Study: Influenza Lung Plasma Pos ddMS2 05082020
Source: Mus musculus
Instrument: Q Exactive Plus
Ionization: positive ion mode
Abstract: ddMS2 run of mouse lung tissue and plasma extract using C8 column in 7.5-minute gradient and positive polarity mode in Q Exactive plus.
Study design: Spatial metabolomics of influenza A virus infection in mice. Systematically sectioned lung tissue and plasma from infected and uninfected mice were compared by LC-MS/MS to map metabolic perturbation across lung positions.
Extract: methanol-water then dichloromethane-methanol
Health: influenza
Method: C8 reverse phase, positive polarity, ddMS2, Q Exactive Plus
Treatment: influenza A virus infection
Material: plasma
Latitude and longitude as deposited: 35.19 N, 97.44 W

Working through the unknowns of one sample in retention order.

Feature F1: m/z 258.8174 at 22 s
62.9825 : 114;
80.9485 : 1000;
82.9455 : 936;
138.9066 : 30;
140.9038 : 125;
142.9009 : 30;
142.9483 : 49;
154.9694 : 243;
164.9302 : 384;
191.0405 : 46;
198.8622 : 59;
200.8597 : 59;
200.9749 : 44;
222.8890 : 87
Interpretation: Likely inorganic or metal-containing ion. (p = 0.80)

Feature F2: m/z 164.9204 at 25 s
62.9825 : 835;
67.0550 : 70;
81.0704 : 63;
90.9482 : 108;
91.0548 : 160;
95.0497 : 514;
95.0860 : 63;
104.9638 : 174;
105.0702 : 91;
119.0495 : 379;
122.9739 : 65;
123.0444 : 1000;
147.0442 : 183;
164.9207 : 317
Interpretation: No formula scored well. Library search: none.

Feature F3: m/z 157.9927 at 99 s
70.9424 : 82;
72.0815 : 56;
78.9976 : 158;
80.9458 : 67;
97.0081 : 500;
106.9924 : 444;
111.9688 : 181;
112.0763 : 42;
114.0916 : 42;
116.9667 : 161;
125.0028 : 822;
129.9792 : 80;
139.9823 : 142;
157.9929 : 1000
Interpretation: Neutral losses: H2O to 139.9823. No formula scored well. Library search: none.

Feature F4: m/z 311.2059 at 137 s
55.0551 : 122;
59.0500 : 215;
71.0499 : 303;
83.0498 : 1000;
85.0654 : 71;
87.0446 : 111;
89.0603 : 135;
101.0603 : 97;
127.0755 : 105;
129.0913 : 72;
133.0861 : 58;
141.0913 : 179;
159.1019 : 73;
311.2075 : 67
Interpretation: Best ion formula, uncertain: C14H31O7+. (p = 0.64).
Chance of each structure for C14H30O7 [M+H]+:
CC(O)COCC(CO)(COCC(C)O)COCC(C)O (0.29)
something else (0.71)
Fragment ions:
m/z 311.2075 precursor
m/z 159.1019 C8H15O3+ loss of C6H16O4
m/z 141.0913 C8H13O2+ loss of C6H18O5
m/z 133.0861 C6H13O3+ loss of C8H18O4
m/z 129.0913 C7H13O2+ loss of C7H18O5
m/z 127.0755 C7H11O2+ loss of C7H20O5
m/z 101.0603 C5H9O2+
m/z 89.0603 C4H9O2+
m/z 87.0446 C4H7O2+
m/z 85.0654 C5H9O+
m/z 83.0498 C5H7O+
m/z 71.0499 C4H7O+
m/z 59.0500 C3H7O+
m/z 55.0551 C4H7+

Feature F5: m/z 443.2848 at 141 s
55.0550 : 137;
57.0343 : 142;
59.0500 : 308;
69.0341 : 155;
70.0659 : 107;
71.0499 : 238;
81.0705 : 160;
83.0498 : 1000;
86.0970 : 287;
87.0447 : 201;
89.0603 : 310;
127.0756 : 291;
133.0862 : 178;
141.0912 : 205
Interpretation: Fragments with one fitting formula: 89.0603 C4H9O2+, 87.0447 C4H7O2+, 86.0970 C5H12N+, 83.0498 C5H7O+, 81.0705 C6H9+, 71.0499 C4H7O+, 70.0659 C4H8N+, 69.0341 C4H5O+, 59.0500 C3H7O+, 57.0343 C3H5O+, 55.0550 C4H7+. No formula scored well. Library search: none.

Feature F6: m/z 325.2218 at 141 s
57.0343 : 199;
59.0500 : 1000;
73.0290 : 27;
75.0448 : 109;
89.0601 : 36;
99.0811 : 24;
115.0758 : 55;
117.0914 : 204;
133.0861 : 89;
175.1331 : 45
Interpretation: Formula candidates: C15H33O7+, score 0.68; C16H29N4O3+, score 0.09. Top candidate: [M+H]+ of C15H32O7. If C15H33O7+: assigned ions: 175.1331 C9H19O3+, 133.0861 C6H13O3+, 117.0914 C6H13O2+, 115.0758 C6H11O2+, 75.0448 C3H7O2+, 59.0500 C3H7O+, 57.0343 C3H5O+. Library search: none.

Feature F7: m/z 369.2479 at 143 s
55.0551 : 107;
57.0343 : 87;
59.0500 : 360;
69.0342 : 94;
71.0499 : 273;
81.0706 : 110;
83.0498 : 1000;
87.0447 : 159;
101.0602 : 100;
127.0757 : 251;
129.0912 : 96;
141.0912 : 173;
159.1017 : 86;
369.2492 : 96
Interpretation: Best ion formula, uncertain: C17H37O8+. (p = 0.58).
Chance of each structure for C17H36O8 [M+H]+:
OCCCOCC(COCCCO)(COCCCO)COCCCO (0.26)
pentaerythritol propoxylate (5/4 PO/OH), CC(O)COCC(COCC(C)O)(COCC(C)O)COCC(C)O (0.19)
something else (0.55)
Fragment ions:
m/z 369.2492 precursor
m/z 159.1017 C8H15O3+
m/z 141.0912 C8H13O2+
m/z 129.0912 C7H13O2+
m/z 127.0757 C7H11O2+
m/z 101.0602 C5H9O2+
m/z 87.0447 C4H7O2+
m/z 83.0498 C5H7O+
m/z 81.0706 C6H9+
m/z 71.0499 C4H7O+
m/z 69.0342 C4H5O+
m/z 59.0500 C3H7O+
m/z 57.0343 C3H5O+
m/z 55.0551 C4H7+

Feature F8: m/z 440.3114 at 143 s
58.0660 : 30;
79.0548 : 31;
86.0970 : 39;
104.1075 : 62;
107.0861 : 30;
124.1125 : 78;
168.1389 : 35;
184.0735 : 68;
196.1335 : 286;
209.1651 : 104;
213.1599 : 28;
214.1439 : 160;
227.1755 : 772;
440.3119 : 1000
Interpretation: Formula candidates: C23H42N3O5+, score 0.61. Top candidate: [M+H]+ of C23H41N3O5. If C23H42N3O5+: main product ions: 227.1755 C12H23N2O2+, 214.1439 C11H20NO3+, 209.1651 C12H21N2O+, 196.1335 C11H18NO2+, 168.1389 C10H18NO+, 124.1125 C8H14N+, 104.1075 C5H14NO+, 86.0970 C5H12N+. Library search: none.

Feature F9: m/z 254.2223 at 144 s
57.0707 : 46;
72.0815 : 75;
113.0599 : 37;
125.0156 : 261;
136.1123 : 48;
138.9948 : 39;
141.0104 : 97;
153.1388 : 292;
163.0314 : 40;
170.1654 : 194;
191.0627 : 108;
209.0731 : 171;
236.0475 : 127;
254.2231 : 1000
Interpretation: Fragments with one fitting formula: 170.1654 C9H20N3+, 153.1388 C9H17N2+, 136.1123 C9H14N+, 72.0815 C4H10N+, 57.0707 C4H9+. No formula scored well. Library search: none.

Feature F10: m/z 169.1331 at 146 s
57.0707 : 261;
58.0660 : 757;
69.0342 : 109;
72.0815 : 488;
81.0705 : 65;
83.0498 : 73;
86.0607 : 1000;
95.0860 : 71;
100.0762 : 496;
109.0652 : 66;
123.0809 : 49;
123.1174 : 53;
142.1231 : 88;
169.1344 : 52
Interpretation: Best ion formula, uncertain: C9H17N2O+. This ion alone may not settle the call. (p = 0.79).
Fragment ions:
m/z 169.1344 precursor
m/z 142.1231 C8H16NO+ loss of HCN
m/z 123.0809 C8H11O+ loss of CH6N2
m/z 109.0652 C7H9O+ loss of C2H8N2
m/z 100.0762 C5H10NO+ loss of C4H7N
m/z 95.0860 C7H11+ loss of C2H6N2O
m/z 86.0607 C4H8NO+ loss of C5H9N
m/z 83.0498 C5H7O+ loss of C4H10N2
m/z 81.0705 C6H9+ loss of C3H8N2O
m/z 72.0815 C4H10N+ loss of C5H7NO
m/z 69.0342 C4H5O+ loss of C5H12N2
m/z 58.0660 C3H8N+ loss of C6H9NO
m/z 57.0707 C4H9+ loss of C5H8N2O

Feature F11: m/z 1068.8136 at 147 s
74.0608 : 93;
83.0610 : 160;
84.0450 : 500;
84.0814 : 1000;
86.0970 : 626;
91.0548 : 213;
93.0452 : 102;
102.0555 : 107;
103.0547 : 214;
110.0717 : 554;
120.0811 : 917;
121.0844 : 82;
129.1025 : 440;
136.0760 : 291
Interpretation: Fragments with one fitting formula: 120.0811 C8H10N+, 110.0717 C5H8N3+, 103.0547 C8H7+, 102.0555 C4H8NO2+, 93.0452 C5H5N2+, 91.0548 C7H7+, 86.0970 C5H12N+, 84.0814 C5H10N+, 84.0450 C4H6NO+, 83.0610 C4H7N2+, 74.0608 C3H8NO+. No formula scored well. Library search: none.

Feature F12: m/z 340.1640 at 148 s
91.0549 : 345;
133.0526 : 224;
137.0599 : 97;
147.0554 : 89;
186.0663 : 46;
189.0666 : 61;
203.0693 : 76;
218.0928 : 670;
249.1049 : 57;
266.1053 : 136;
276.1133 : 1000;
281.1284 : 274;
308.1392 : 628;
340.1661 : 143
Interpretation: Best ion formula, uncertain: C19H22N3O3+. (p = 0.69).
Fragment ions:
m/z 340.1661 precursor
m/z 308.1392 C18H18N3O2+ loss of CH4O
m/z 281.1284 C17H17N2O2+ loss of C2H5NO
m/z 276.1133 C17H14N3O+ loss of C2H8O2
m/z 266.1053 C16H14N2O2+•
m/z 218.0928 C11H12N3O2+ loss of C8H10O
m/z 189.0666 C10H9N2O2+ loss of C9H13NO
m/z 186.0663 C10H8N3O+ loss of C9H14O2
m/z 147.0554 C8H7N2O+ loss of C11H15NO2
m/z 137.0599 C8H9O2+
m/z 133.0526 C8H7NO+•
m/z 91.0549 C7H7+

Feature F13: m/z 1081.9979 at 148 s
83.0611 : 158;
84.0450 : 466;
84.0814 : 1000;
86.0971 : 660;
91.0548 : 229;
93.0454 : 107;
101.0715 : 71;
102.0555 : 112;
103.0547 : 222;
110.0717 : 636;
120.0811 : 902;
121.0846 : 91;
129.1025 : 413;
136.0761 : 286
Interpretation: Fragments with one fitting formula: 120.0811 C8H10N+, 110.0717 C5H8N3+, 103.0547 C8H7+, 102.0555 C4H8NO2+, 101.0715 C4H9N2O+, 93.0454 C5H5N2+, 91.0548 C7H7+, 86.0971 C5H12N+, 84.0814 C5H10N+, 84.0450 C4H6NO+, 83.0611 C4H7N2+. No formula scored well. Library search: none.

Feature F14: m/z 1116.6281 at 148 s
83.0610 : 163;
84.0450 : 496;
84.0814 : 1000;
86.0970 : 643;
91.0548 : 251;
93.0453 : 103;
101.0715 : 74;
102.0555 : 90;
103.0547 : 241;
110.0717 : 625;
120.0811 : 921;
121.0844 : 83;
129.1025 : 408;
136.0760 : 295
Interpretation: Fragments with one fitting formula: 120.0811 C8H10N+, 110.0717 C5H8N3+, 103.0547 C8H7+, 102.0555 C4H8NO2+, 101.0715 C4H9N2O+, 93.0453 C5H5N2+, 91.0548 C7H7+, 86.0970 C5H12N+, 84.0814 C5H10N+, 84.0450 C4H6NO+, 83.0610 C4H7N2+. No formula scored well. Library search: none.

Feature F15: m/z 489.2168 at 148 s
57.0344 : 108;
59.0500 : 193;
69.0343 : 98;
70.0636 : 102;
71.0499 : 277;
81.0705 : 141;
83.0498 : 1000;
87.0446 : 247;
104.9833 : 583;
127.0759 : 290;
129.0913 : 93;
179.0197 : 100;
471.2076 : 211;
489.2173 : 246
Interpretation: Neutral losses: H2O to 471.2076. Fragments with one fitting formula: 87.0446 C4H7O2+, 83.0498 C5H7O+, 81.0705 C6H9+, 71.0499 C4H7O+, 69.0343 C4H5O+, 59.0500 C3H7O+, 57.0344 C3H5O+. Formula candidates: C27H34N2NaO3S+, score 0.09. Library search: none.

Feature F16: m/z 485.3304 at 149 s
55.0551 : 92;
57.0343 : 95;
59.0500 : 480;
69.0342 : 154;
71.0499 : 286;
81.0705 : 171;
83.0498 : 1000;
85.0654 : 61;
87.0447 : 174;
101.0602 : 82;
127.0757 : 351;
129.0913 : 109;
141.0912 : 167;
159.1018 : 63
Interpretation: Fragments with one fitting formula: 101.0602 C5H9O2+, 87.0447 C4H7O2+, 85.0654 C5H9O+, 83.0498 C5H7O+, 81.0705 C6H9+, 71.0499 C4H7O+, 69.0342 C4H5O+, 59.0500 C3H7O+, 57.0343 C3H5O+, 55.0551 C4H7+. Formula candidates: C23H49O10+, score 0.37; C27H49O5S+, score 0.09. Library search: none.

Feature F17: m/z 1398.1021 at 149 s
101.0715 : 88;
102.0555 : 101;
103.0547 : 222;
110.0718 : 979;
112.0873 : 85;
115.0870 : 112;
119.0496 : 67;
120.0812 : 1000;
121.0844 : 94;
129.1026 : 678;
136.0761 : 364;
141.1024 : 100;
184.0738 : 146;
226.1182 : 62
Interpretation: Fragments with one fitting formula: 120.0812 C8H10N+, 115.0870 C5H11N2O+, 112.0873 C5H10N3+, 110.0718 C5H8N3+, 103.0547 C8H7+, 102.0555 C4H8NO2+, 101.0715 C4H9N2O+. No formula scored well. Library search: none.

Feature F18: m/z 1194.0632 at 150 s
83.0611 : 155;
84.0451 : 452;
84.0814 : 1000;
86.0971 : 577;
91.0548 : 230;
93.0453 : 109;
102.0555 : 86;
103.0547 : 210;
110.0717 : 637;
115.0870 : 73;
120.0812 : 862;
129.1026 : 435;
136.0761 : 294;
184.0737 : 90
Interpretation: Fragments with one fitting formula: 120.0812 C8H10N+, 115.0870 C5H11N2O+, 110.0717 C5H8N3+, 103.0547 C8H7+, 102.0555 C4H8NO2+, 93.0453 C5H5N2+, 91.0548 C7H7+, 86.0971 C5H12N+, 84.0814 C5H10N+, 84.0451 C4H6NO+, 83.0611 C4H7N2+. No formula scored well. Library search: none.

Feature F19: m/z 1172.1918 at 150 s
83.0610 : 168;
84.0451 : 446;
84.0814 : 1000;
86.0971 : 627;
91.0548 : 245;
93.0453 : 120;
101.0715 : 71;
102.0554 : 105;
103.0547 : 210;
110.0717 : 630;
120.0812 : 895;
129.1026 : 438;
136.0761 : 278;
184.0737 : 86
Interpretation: Fragments with one fitting formula: 120.0812 C8H10N+, 110.0717 C5H8N3+, 103.0547 C8H7+, 102.0554 C4H8NO2+, 101.0715 C4H9N2O+, 93.0453 C5H5N2+, 91.0548 C7H7+, 86.0971 C5H12N+, 84.0814 C5H10N+, 84.0451 C4H6NO+, 83.0610 C4H7N2+. No formula scored well. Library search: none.

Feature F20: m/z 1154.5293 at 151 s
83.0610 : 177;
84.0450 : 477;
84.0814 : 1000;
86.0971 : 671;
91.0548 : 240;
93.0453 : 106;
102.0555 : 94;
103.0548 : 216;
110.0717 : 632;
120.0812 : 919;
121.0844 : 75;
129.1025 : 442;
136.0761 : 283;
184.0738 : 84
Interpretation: Fragments with one fitting formula: 120.0812 C8H10N+, 110.0717 C5H8N3+, 103.0548 C8H7+, 102.0555 C4H8NO2+, 93.0453 C5H5N2+, 91.0548 C7H7+, 86.0971 C5H12N+, 84.0814 C5H10N+, 84.0450 C4H6NO+, 83.0610 C4H7N2+. No formula scored well. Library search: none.

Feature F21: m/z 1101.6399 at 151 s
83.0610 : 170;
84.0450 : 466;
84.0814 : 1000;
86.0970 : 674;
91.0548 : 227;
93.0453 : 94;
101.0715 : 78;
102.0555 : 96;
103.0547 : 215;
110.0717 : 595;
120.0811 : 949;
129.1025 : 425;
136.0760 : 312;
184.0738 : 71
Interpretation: Fragments with one fitting formula: 120.0811 C8H10N+, 110.0717 C5H8N3+, 103.0547 C8H7+, 102.0555 C4H8NO2+, 101.0715 C4H9N2O+, 93.0453 C5H5N2+, 91.0548 C7H7+, 86.0970 C5H12N+, 84.0814 C5H10N+, 84.0450 C4H6NO+, 83.0610 C4H7N2+. No formula scored well. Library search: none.

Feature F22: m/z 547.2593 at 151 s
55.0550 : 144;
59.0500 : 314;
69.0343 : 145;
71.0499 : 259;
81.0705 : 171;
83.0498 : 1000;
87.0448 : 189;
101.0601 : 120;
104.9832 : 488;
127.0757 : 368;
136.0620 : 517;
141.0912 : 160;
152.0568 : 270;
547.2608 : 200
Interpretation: Fragments with one fitting formula: 87.0448 C4H7O2+, 83.0498 C5H7O+, 81.0705 C6H9+, 71.0499 C4H7O+, 69.0343 C4H5O+, 59.0500 C3H7O+, 55.0550 C4H7+. No formula scored well. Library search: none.

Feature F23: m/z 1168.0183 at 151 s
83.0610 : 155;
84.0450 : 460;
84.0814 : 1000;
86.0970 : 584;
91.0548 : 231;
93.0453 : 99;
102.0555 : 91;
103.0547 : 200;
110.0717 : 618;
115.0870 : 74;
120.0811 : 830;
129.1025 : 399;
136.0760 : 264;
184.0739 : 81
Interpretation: Fragments with one fitting formula: 120.0811 C8H10N+, 115.0870 C5H11N2O+, 110.0717 C5H8N3+, 103.0547 C8H7+, 102.0555 C4H8NO2+, 93.0453 C5H5N2+, 91.0548 C7H7+, 86.0970 C5H12N+, 84.0814 C5H10N+, 84.0450 C4H6NO+, 83.0610 C4H7N2+. No formula scored well. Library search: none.

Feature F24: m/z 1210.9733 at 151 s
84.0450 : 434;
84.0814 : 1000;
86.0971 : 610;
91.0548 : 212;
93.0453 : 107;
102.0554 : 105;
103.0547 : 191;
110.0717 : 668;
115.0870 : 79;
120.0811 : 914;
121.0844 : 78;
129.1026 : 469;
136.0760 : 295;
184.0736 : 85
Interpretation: Fragments with one fitting formula: 120.0811 C8H10N+, 115.0870 C5H11N2O+, 110.0717 C5H8N3+, 103.0547 C8H7+, 102.0554 C4H8NO2+, 93.0453 C5H5N2+, 91.0548 C7H7+, 86.0971 C5H12N+, 84.0814 C5H10N+, 84.0450 C4H6NO+. No formula scored well. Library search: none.

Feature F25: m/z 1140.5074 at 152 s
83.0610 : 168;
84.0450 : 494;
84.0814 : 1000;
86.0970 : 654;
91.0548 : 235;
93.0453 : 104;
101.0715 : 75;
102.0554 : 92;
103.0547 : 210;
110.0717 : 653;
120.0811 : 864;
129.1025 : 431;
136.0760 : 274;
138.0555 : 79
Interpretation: Fragments with one fitting formula: 120.0811 C8H10N+, 110.0717 C5H8N3+, 103.0547 C8H7+, 102.0554 C4H8NO2+, 101.0715 C4H9N2O+, 93.0453 C5H5N2+, 91.0548 C7H7+, 86.0970 C5H12N+, 84.0814 C5H10N+, 84.0450 C4H6NO+, 83.0610 C4H7N2+. No formula scored well. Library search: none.

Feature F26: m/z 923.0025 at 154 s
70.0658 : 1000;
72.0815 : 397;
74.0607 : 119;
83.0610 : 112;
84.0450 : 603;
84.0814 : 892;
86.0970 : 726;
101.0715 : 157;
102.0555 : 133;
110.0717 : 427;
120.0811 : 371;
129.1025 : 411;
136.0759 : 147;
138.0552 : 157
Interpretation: Fragments with one fitting formula: 120.0811 C8H10N+, 110.0717 C5H8N3+, 102.0555 C4H8NO2+, 101.0715 C4H9N2O+, 86.0970 C5H12N+, 84.0814 C5H10N+, 84.0450 C4H6NO+, 83.0610 C4H7N2+, 74.0607 C3H8NO+, 72.0815 C4H10N+, 70.0658 C4H8N+. No formula scored well. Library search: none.

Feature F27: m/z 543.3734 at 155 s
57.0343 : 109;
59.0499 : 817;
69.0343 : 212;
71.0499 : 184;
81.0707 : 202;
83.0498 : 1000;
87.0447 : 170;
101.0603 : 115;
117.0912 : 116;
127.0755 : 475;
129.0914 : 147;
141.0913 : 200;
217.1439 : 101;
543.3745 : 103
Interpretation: Best ion formula, uncertain: C26H55O11+. (p = 0.76).
Fragment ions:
m/z 543.3745 precursor
m/z 217.1439 C11H21O4+
m/z 141.0913 C8H13O2+
m/z 129.0914 C7H13O2+
m/z 127.0755 C7H11O2+
m/z 117.0912 C6H13O2+
m/z 101.0603 C5H9O2+
m/z 87.0447 C4H7O2+
m/z 83.0498 C5H7O+
m/z 81.0707 C6H9+
m/z 71.0499 C4H7O+
m/z 69.0343 C4H5O+
m/z 59.0499 C3H7O+
m/z 57.0343 C3H5O+

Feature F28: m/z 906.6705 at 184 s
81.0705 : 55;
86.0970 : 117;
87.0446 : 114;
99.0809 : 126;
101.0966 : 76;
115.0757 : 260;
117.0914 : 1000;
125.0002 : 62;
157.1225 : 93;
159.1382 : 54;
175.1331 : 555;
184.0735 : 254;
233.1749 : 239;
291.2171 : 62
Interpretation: Likely CC(O)COC(C)COC(C)COC(C)COC(C)COC(C)COC(C)COC(C)COC(C)COC(C)COC(C)COC(C)COC(C)COC(C)COC(C)CO (C45H92O16, [M+NH4]+). (p = 0.75).
Chance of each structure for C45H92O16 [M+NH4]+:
CC(O)COC(C)COC(C)COC(C)COC(C)COC(C)COC(C)COC(C)COC(C)COC(C)COC(C)COC(C)COC(C)COC(C)COC(C)CO (0.75)
something else (0.25)
Fragment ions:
m/z 291.2171 C15H31O5+
m/z 233.1749 C12H25O4+
m/z 184.0735 C9H12O4+•
m/z 175.1331 C9H19O3+
m/z 159.1382 C9H19O2+
m/z 157.1225 C9H17O2+
m/z 117.0914 C6H13O2+
m/z 115.0757 C6H11O2+
m/z 101.0966 C6H13O+
m/z 99.0809 C6H11O+
m/z 87.0446 C4H7O2+
m/z 81.0705 C6H9+

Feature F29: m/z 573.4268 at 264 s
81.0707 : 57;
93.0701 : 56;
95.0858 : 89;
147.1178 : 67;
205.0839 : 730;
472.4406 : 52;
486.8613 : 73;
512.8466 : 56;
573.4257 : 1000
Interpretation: Fragments with one fitting formula: 147.1178 C11H15+, 95.0858 C7H11+, 93.0701 C7H9+, 81.0707 C6H9+. Formula candidates: C34H57N2O5+, score 0.14. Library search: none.
